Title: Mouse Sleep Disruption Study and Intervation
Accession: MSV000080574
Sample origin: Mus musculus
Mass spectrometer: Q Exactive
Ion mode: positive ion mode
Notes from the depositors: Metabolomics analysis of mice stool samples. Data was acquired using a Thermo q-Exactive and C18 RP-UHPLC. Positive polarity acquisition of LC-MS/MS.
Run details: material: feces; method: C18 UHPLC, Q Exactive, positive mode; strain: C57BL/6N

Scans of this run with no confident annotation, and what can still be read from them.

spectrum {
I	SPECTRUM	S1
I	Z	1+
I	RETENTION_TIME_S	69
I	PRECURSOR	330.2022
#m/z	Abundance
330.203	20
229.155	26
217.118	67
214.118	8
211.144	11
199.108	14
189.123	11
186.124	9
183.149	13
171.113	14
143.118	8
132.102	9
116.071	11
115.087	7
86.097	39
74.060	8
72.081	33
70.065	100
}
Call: C15H28N3O5+; most likely C15H27N3O5 as [M+H]+. No structure assigned.
Fragment ions: m/z 330.203 precursor; m/z 229.155 C11H21N2O3+; m/z 217.118 C9H17N2O4+; m/z 214.118 C9H16N3O3+; m/z 211.144 C11H19N2O2+; m/z 199.108 C9H15N2O3+; m/z 189.123 C8H17N2O3+; m/z 186.124 C8H16N3O2+; m/z 183.149 C10H19N2O+; m/z 171.113 C8H15N2O2+; m/z 143.118 C7H15N2O+; m/z 132.102 C6H14NO2+; m/z 116.071 C5H10NO2+; m/z 115.087 C5H11N2O+; m/z 86.097 C5H12N+; m/z 74.060 C3H8NO+; m/z 72.081 C4H10N+; m/z 70.065 C4H8N+

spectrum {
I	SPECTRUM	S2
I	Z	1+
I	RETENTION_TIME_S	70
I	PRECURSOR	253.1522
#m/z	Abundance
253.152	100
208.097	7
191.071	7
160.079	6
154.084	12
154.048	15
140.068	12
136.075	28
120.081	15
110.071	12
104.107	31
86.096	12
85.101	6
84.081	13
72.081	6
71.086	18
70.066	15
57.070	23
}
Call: C11H22N2NaO3+; most likely C11H22N2O3 as [M+Na]+. No structure assigned. Class: Carboxylic acids and derivatives.
Fragment ions: m/z 253.152 precursor; m/z 154.084 C6H13NNaO2+ (C5H9NO lost); m/z 154.048 C5H9NNaO3+ (C6H13N lost); m/z 140.068 C5H11NNaO2+; m/z 136.075 C8H10NO+; m/z 104.107 C5H14NO+; m/z 86.096 C5H12N+; m/z 85.101 C6H13+; m/z 84.081 C5H10N+; m/z 72.081 C4H10N+; m/z 71.086 C5H11+; m/z 70.066 C4H8N+; m/z 57.070 C4H9+

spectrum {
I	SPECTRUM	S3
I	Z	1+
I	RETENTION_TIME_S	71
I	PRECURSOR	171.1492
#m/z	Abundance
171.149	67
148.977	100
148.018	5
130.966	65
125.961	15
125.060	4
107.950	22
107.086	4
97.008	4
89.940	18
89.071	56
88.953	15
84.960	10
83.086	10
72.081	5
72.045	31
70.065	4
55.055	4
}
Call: Best ion formula, uncertain: C9H19N2O+. Some main peaks are unassigned, so the spectrum may be mixed.
